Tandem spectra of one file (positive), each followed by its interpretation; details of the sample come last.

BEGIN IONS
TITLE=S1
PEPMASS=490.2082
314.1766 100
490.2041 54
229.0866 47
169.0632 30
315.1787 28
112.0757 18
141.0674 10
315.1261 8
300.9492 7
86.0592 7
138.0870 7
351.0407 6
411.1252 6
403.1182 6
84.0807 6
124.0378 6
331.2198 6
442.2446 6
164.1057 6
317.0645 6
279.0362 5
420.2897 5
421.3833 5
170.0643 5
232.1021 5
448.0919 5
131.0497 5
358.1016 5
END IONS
Ion formula probably C25H32NO9+. This scan alone may not settle the call. tR 251 s.

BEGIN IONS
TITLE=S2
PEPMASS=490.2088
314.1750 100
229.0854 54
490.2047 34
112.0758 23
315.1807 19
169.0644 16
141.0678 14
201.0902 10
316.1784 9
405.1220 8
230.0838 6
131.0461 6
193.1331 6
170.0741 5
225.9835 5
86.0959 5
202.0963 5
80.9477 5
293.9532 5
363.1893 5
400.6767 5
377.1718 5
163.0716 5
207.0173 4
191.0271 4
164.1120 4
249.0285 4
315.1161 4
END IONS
Likely formula C25H31NO9 ([M+H]+, ion C25H32NO9+). Estimated probability 0.83. tR 249 s.
Possible structures for C25H31NO9 [M+H]+ (probability): COc1cc(C=CC=CC=CC(=O)N2CCCCC2)ccc1OC1OC(C(=O)O)C(O)C(O)C1O (in silico) (12%) | something else (88%)
Peak assignments: 490.2047 = C25H32NO9+ (precursor) | 377.1718 = C24H25O4+ | 314.1750 = C19H24NO3+ | 229.0854 = C14H13O3+ | 201.0902 = C13H13O2+ | 169.0644 = C12H9O+ | 112.0758 = C6H10NO+ | 86.0959 = C5H12N+

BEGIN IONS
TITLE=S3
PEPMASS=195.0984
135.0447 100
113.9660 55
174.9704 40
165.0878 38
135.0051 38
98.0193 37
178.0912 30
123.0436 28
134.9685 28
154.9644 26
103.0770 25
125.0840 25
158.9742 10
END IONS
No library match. No confident formula. Mass differences fit CH2O to 165.0878. Small ions: 123.0436 C7H7O2+. tR 247 s.

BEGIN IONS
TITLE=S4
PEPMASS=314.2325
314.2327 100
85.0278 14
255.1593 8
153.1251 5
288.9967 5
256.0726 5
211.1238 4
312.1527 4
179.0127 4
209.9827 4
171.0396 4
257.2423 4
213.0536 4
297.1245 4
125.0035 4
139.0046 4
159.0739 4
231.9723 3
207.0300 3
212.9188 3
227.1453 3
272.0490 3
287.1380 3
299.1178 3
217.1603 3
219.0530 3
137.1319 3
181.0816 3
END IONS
Ion formula probably C17H32NO4+. tR 254 s.

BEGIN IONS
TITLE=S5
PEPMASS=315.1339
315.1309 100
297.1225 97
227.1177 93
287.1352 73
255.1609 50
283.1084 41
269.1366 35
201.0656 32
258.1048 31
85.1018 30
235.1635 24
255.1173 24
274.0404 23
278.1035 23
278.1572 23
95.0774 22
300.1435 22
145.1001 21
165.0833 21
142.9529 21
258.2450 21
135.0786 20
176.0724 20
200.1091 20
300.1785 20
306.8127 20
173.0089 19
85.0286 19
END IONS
Ion formula probably C17H19N2O4+. tR 253 s.

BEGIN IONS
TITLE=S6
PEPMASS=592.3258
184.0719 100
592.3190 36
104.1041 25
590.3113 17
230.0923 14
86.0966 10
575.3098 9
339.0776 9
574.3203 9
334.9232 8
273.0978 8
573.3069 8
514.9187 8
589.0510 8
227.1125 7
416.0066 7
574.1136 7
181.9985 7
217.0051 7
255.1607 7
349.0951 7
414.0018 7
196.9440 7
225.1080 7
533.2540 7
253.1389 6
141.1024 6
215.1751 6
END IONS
Ion formula C28H51NO10P+; adduct and structure open. This scan alone may not settle the call. Estimated probability 0.90. tR 250 s.
Possible structures for C28H50NO10P [M+H]+ (probability): 2-(prostaglandin E2)-glycero-3-phosphocholine, CCCCCC(O)C=CC1C(O)CC(=O)C1CC=CCCCC(=O)OC(CO)COP(=O)([O-])OCC[N+](C)(C)C (30%) | 2-(prostaglandin H2)-glycero-3-phosphocholine, CCCCCC(O)C=CC1C2CC(OO2)C1CC=CCCCC(=O)OC(CO)COP(=O)([O-])OCC[N+](C)(C)C (30%) | something else (40%)
Peak assignments: 592.3190 = C28H51NO10P+ (precursor) | 230.0923 = C10H17NO3P+ | 227.1125 = C8H19O7+ | 184.0719 = C5H15NO4P+ | 181.9985 = C7H5NO3P+ | 86.0966 = C5H12N+

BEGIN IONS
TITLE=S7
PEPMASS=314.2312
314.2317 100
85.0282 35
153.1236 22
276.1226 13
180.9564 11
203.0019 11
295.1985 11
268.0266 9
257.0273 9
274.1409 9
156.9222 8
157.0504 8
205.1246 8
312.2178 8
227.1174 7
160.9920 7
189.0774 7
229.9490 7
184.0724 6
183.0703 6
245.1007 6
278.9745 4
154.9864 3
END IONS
Ion formula probably C17H32NO4+. This scan alone may not settle the call. tR 255 s.

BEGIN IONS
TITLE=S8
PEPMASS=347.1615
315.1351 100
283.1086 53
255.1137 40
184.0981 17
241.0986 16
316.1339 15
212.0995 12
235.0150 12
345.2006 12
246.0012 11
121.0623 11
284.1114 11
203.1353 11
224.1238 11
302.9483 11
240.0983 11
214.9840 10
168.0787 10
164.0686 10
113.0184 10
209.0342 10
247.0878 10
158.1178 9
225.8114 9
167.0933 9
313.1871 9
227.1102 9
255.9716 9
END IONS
Ion formula probably C18H23N2O5+. This scan alone may not settle the call. tR 252 s.

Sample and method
Organism: Homo sapiens
Instrument: maXis 4G
Preparation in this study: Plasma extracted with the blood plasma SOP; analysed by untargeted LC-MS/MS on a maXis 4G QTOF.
Sample: clinical group: liver cirrhosis; material: blood plasma
Data set: Nobel twin study blood plasma
MassIVE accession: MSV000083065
